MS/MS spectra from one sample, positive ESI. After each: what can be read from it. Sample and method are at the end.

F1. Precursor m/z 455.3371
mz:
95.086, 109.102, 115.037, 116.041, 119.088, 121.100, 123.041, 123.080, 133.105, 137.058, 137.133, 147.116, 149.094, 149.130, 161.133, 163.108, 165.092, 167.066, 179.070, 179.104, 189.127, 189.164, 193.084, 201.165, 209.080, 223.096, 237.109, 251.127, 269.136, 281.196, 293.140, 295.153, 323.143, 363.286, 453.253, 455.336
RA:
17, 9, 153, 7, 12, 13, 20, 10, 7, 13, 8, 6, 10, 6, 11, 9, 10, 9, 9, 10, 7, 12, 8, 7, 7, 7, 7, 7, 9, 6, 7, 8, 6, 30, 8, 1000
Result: Ion formula probably C24H48NaO6+. A better scan would help confirm this. Confidence 0.78. tR 436 s.

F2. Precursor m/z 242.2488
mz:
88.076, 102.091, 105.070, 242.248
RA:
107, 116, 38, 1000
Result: Fragment formulas: 102.091 C5H12NO+, 88.076 C4H10NO+. Likely formula C15H31NO ([M+H]+, ion C15H32NO+). Confidence 0.89. tR 441 s.
Structure candidates for C15H31NO [M+H]+, most likely first: N-tridecylacetamide, CCCCCCCCCCCCCNC(C)=O, p=0.33 | N-undecylbutanamide, CCCCCCCCCCCNC(=O)CCC, p=0.11 | N-(9-methyldecyl)butanamide, CCCC(=O)NCCCCCCCCC(C)C, p=0.08 | N-methyltetradecanamide, CCCCCCCCCCCCCC(=O)NC, p=0.08 | Pentadecanamide, CCCCCCCCCCCCCCC(N)=O, p=0.07 | none of these, p=0.33

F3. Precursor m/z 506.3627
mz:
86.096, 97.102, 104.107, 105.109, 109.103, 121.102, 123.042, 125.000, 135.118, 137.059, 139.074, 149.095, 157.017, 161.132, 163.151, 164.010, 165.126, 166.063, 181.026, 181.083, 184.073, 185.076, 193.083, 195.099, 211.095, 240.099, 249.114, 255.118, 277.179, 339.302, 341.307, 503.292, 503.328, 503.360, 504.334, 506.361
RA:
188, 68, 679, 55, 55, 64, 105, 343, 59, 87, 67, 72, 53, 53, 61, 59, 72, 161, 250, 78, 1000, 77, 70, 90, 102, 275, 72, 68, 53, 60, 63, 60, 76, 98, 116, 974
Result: Fragments: 184.073 C5H15NO4P+, 125.000 C2H6O4P+, 104.107 C5H14NO+. Likely the lipid LPC O-18:2 (C26H52NO6P, [M+H]+). Confidence 0.90. tR 421 s.

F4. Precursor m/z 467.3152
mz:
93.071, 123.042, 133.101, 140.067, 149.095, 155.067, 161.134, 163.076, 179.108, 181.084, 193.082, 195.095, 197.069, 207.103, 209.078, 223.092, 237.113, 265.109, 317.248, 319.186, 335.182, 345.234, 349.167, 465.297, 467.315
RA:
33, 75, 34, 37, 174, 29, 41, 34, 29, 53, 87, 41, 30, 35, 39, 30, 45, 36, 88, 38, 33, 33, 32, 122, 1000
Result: Likely formula C28H44O4 ([M+Na]+, ion C28H44NaO4+). Class: Prenol lipids. Another ion of the same compound would help confirm this. Confidence 0.80. tR 433 s.

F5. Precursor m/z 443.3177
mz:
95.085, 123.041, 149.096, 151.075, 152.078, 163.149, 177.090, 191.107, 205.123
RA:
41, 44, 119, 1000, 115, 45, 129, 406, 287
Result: Fragments: 205.123 C13H17O2+, 191.107 C12H15O2+, 177.090 C11H13O2+, 163.149 C12H19+, 151.075 C9H11O2+, 149.096 C10H13O+. [M+H]+ of C28H42O4; a weak lead is CC(=CCCC1(C)CCc2c(C)c(O)cc(C)c2O1)CCC=C(C)CCCC(C)C(=O)O or something close to it. Class: Prenol lipids. Confidence 0.52. tR 467 s.
Structure candidates for C28H42O4 [M+H]+, most likely first: CC(=CCCC1(C)CCc2c(C)c(O)cc(C)c2O1)CCC=C(C)CCCC(C)C(=O)O, p=0.08 | COc1cc(C)c2c(c1)CCC(C)(CCC=C(C)CCC=C(C)CCCC(C)C(=O)O)O2, p=0.08 | CC(=CCCC1(C)CCc2cc(O)c(C)c(C)c2O1)CCC=C(C)CCCC(C)C(=O)O (in silico), p=0.07 | COC(=O)C(C)CCCC(C)=CCCC(C)=CCCC1(C)CCc2cc(O)cc(C)c2O1, p=0.04 | none of these, p=0.73

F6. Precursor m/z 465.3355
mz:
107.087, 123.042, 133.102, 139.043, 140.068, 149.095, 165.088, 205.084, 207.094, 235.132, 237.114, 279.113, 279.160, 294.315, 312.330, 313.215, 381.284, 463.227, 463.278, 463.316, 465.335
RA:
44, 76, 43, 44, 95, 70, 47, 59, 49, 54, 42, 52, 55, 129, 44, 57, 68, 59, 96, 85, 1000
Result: Ion formula probably C24H50O6P+. A better scan would help confirm this. tR 436 s.

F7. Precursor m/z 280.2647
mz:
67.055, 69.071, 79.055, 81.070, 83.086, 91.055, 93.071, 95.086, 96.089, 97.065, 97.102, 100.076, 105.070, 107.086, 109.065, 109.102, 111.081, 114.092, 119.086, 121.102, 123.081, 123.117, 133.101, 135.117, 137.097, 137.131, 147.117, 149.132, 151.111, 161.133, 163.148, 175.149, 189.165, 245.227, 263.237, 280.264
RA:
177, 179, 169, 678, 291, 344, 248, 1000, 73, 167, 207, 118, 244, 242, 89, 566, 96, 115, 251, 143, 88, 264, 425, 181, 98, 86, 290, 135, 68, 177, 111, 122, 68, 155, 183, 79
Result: Mass differences fit NH3 to 263.237, H2O + NH3 to 245.227. Likely the lipid FA 18:2 amide (C18H33NO, [M+H]+). Confidence 0.77. tR 450 s.

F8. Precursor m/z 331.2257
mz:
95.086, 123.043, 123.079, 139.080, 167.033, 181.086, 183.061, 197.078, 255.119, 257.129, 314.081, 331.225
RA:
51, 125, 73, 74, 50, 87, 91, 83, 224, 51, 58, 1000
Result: Ion formula probably C21H31O3+. A better scan would help confirm this. tR 459 s.

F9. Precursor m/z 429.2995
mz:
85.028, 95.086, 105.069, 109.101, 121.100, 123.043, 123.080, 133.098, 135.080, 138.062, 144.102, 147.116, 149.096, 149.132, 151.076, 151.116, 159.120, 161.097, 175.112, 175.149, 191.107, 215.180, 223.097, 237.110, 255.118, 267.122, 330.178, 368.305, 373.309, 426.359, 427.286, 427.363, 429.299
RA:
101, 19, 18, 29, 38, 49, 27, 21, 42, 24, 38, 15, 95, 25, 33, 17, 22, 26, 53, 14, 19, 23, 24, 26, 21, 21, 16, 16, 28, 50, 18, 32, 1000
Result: [M+Na]+ of C25H42O4; probably Methyl Deoxycholate, COC(=O)CCC(C)C1CCC2C3CCC4CC(O)CCC4(C)C3CC(O)C12C or a near isomer. Class: Steroids and steroid derivatives. Another ion of the same compound would help confirm this. Confidence 0.74. tR 418 s.

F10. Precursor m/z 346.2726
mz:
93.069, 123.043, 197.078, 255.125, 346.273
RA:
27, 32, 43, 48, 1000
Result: Ion formula probably C20H37NNaO2+. Another ion of the same compound would help confirm this. tR 433 s.

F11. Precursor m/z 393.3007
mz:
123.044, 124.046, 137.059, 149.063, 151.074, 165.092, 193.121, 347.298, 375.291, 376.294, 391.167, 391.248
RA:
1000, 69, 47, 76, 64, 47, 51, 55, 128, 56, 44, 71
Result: Mass differences fit H2O to 375.291. Likely formula C24H40O4 ([M+H]+, ion C24H41O4+). A better scan would help confirm this. Confidence 0.76. tR 443 s.

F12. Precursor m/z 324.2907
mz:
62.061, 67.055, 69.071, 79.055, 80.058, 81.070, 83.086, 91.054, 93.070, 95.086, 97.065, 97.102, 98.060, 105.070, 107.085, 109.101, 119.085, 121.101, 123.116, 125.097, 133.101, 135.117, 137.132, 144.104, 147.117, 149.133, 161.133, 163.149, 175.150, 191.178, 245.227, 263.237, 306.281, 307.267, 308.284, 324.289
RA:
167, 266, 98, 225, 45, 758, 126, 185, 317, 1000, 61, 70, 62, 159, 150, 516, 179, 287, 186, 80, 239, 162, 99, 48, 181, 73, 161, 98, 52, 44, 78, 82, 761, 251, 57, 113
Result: Mass differences fit H2O to 306.281. Assigned ions: 306.281 C20H36NO+, 109.101 C8H13+, 95.086 C7H11+, 81.070 C6H9+. Likely formula C20H37NO2 ([M+H]+, ion C20H38NO2+). Confidence 0.98. tR 432 s.

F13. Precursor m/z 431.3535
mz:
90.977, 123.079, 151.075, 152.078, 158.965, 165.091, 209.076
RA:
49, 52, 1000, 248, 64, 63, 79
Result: Likely formula C28H46O3 ([M+H]+, ion C28H47O3+). Class: Prenol lipids. A better scan would help confirm this. Confidence 0.79. tR 465 s.
Structure candidates for C28H46O3 [M+H]+, most likely first: Cc1c(O)cc2c(c1C)OC(C)(C(=O)CCC(C)CCCC(C)CCCC(C)C)CC2 (in silico), p=0.07 | Cc1c(O)cc2c(c1C)OC(C)(CCCC(C)CCCC(C)CCCC(C)C)CC2=O, p=0.04 | none of these, p=0.89

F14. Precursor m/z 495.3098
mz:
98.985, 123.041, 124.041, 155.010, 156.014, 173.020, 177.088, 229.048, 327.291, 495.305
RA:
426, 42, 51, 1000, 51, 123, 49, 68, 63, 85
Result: Fragments: 327.291 C20H39O3+, 173.020 C3H10O6P+, 155.010 C3H8O5P+, 98.985 H4O4P+. Likely formula C24H47O8P ([M+H]+, ion C24H48O8P+). Class: Glycerophospholipids. Confidence 0.94. tR 423 s.

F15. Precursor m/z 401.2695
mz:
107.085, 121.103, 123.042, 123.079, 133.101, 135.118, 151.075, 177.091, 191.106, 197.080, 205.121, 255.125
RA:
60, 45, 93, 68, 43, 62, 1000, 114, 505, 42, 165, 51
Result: Main product ions: 205.121 C13H17O2+, 191.106 C12H15O2+, 177.091 C11H13O2+, 151.075 C9H11O2+, 135.118 C10H15+, 123.079 C8H11O+. Tentatively 11'-carboxy-gamma-tocotrienol, CC(=CCCC1(C)CCc2cc(O)c(C)c(C)c2O1)CCC=C(C)CCC(=O)O (C25H36O4, [M+H]+). Confidence 0.55. tR 425 s.
Structure candidates for C25H36O4 [M+H]+, most likely first: 11'-carboxy-gamma-tocotrienol, CC(=CCCC1(C)CCc2cc(O)c(C)c(C)c2O1)CCC=C(C)CCC(=O)O, p=0.55 | none of these, p=0.45

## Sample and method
Sample origin: Mus musculus
Mass spectrometer: maXis
Preparation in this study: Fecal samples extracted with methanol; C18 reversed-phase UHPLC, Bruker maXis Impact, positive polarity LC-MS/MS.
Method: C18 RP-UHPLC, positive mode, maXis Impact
Extract: methanol
Material: feces
Dataset: SEED Mouse Fecal
Accession: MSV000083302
